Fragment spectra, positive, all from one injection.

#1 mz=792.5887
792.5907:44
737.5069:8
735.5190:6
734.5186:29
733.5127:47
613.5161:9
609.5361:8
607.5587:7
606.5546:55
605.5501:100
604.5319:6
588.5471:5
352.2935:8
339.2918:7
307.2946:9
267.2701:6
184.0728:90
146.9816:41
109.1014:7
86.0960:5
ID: Low-mass fragments fit 109.1014 C8H13+, 86.0960 C5H12N+. No confident formula. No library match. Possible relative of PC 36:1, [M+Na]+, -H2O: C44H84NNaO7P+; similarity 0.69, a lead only. tR 7.5 min.

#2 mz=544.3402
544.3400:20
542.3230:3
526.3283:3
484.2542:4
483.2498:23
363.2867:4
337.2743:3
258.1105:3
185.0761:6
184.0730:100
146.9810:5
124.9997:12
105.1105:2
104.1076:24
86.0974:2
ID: Peaks explained: 124.9997 C2H6O4P+, 104.1076 C5H14NO+. Probably LPC 20:4, C28H50NO7P, as [M+H]+. tR 6.8 min.

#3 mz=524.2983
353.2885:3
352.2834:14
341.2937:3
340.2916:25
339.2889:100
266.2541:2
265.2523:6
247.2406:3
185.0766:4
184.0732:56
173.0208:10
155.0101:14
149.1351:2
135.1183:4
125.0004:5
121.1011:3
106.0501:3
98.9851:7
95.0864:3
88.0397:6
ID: Fragments: 339.2889 C21H39O3+, 265.2523 C18H33O+, 173.0208 C3H10O6P+, 155.0101 C3H8O5P+, 98.9851 H4O4P+, 88.0397 C3H6NO2+. Tentatively the lipid LPS 18:1 (C24H46NO9P, [M+H]+). tR 7.0 min.

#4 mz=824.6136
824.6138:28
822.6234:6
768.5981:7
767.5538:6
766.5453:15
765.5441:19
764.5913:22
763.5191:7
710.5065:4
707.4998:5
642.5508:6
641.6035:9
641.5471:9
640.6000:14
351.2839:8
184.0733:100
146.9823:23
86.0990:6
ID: Neutral losses: C3H9N to 765.5441. Tentative composition C45H88NNaO8P+. This spectrum alone may not be enough to confirm it. tR 8.5 min.

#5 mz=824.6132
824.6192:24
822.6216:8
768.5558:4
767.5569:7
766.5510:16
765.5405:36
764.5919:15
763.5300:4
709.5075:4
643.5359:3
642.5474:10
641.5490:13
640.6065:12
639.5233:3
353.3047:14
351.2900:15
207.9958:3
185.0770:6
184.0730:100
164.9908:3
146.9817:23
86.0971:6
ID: Neutral losses: C3H9N to 765.5405, C2H4O2 to 764.5919. Low-mass fragments fit 86.0971 C5H12N+. No confident formula. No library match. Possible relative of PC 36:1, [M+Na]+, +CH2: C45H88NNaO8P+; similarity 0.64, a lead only. tR 8.5 min.

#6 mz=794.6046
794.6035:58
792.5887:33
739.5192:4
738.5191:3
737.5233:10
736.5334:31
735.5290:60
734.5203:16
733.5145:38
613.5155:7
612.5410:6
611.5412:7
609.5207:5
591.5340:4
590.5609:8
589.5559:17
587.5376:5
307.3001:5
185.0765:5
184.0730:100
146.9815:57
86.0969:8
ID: Composition C46H85NO7P+; not identified further. A better scan would help confirm this. tR 9.5 min.

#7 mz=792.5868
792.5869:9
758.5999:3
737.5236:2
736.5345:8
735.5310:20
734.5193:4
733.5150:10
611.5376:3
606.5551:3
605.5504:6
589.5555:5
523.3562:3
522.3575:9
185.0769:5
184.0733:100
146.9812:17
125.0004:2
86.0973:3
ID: Neutral losses: C3H9N to 733.5150. Tentatively the lipid PC O-38:6 (C46H82NO7P, [M+H]+). A better scan would help confirm this. tR 9.9 min.

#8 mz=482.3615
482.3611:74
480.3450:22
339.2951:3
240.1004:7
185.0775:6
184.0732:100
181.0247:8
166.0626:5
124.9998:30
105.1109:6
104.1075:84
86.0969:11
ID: Peaks explained: 124.9998 C2H6O4P+, 104.1075 C5H14NO+, 86.0969 C5H12N+. Probably LPC O-16:0, C24H52NO6P, as [M+H]+. tR 7.2 min.

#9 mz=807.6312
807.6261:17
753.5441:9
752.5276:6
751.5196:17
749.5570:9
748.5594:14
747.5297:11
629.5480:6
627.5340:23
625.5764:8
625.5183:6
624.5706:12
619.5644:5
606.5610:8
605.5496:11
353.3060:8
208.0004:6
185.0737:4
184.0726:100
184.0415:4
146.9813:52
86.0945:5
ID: Neutral losses: C3H9N to 748.5594. Tentative composition C45H89N2NaO6P+. tR 10.4 min.

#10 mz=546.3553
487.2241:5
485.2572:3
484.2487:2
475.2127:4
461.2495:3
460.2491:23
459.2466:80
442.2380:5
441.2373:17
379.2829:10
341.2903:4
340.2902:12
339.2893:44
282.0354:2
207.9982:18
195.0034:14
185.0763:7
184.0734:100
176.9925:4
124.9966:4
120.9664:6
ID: Composition C28H53NO7P+; not identified further. tR 7.0 min.

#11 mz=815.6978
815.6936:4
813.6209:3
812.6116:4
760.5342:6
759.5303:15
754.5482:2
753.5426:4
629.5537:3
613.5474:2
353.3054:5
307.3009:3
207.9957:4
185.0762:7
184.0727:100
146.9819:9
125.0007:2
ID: Composition C47H96N2O6P+; not identified further. tR 9.7 min.

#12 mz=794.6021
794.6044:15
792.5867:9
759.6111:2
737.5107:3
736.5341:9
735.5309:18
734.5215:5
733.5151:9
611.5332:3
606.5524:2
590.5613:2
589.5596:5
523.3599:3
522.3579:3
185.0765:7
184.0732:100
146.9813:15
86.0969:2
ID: Neutral losses: C3H9N to 735.5309. Ion C46H85NO7P+, likely [M+H]+ of C46H84NO7P; structure open. A better scan would help confirm this. tR 10.1 min.

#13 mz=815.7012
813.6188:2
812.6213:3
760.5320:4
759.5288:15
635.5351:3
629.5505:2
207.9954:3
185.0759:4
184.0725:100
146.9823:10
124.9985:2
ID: Composition C47H96N2O6P+; not identified further. A better scan would help confirm this. tR 9.3 min.

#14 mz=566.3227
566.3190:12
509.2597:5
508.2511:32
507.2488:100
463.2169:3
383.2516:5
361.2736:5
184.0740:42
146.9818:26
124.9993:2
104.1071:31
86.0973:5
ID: Neutral losses: C3H9N to 507.2488. Assigned ions: 507.2488 C25H41NaO7P+, 146.9818 C2H5NaO4P+, 104.1071 C5H14NO+, 86.0973 C5H12N+. Tentatively the lipid LPC 20:4 (C28H50NO7P, [M+Na]+). tR 6.8 min.

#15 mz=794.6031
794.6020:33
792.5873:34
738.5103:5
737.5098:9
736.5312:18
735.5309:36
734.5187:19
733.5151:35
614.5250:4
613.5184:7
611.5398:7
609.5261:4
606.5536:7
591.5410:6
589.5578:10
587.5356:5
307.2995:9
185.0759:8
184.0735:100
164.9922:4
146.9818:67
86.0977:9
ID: Neutral losses: C3H9N to 735.5309. Tentative composition C46H85NO7P+. A better scan would help confirm this. tR 9.1 min.

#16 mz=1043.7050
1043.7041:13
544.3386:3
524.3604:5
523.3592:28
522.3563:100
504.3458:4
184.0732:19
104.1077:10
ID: Fragment formulas: 504.3458 C26H51NO6P+, 104.1077 C5H14NO+. Composition C52H105N2O14P2+; not identified further. Some main peaks are unassigned, so the spectrum may be mixed. tR 7.2 min.

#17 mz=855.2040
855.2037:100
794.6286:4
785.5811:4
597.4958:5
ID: Reads as siloxane background ion. A better scan would help confirm this. tR 10.9 min.

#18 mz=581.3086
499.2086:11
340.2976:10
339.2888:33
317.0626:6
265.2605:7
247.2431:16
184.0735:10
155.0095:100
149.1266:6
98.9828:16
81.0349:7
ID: Composition C27H50O11P+; not identified further. Another ion of the same compound would help confirm this. tR 6.9 min.

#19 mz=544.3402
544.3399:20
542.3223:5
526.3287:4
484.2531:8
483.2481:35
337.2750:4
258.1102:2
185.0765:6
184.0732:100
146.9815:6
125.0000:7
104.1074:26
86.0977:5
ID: Fragment formulas: 337.2750 C21H37O3+, 125.0000 C2H6O4P+, 104.1074 C5H14NO+. Probably LPC 20:4, C28H50NO7P, as [M+H]+. tR 6.8 min.

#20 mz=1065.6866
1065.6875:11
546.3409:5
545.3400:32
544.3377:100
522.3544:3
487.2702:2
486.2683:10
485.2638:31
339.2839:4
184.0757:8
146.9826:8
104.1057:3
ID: Composition C52H104N2NaO14P2+; not identified further. Some main peaks are unassigned, so the spectrum may be mixed. tR 7.1 min.

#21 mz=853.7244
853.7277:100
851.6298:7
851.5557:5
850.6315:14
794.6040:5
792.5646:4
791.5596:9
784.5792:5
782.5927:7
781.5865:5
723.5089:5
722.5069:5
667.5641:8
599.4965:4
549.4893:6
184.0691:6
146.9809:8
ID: Tentative composition C53H98NaO6+. A better scan would help confirm this. tR 10.2 min.

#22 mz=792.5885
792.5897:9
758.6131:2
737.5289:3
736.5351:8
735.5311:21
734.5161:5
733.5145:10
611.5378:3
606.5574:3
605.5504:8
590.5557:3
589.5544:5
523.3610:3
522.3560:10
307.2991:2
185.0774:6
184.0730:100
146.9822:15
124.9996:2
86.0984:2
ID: Fragments: 735.5311 C43H76O7P+, 605.5504 C39H73O4+, 589.5544 C39H73O3+, 522.3560 C26H53NO7P+. Ion C46H83NO7P+, likely [M+H]+ of C46H82NO7P; structure open. tR 9.9 min.

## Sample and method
Source given for the study: food metagenome
MS platform: maXis
Study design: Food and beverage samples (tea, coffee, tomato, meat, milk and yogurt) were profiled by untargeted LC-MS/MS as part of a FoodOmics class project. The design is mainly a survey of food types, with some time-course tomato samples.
Run details: method: C18 reversed-phase UHPLC, maXis Impact, positive mode; extract: ethanol; material: beef
Project: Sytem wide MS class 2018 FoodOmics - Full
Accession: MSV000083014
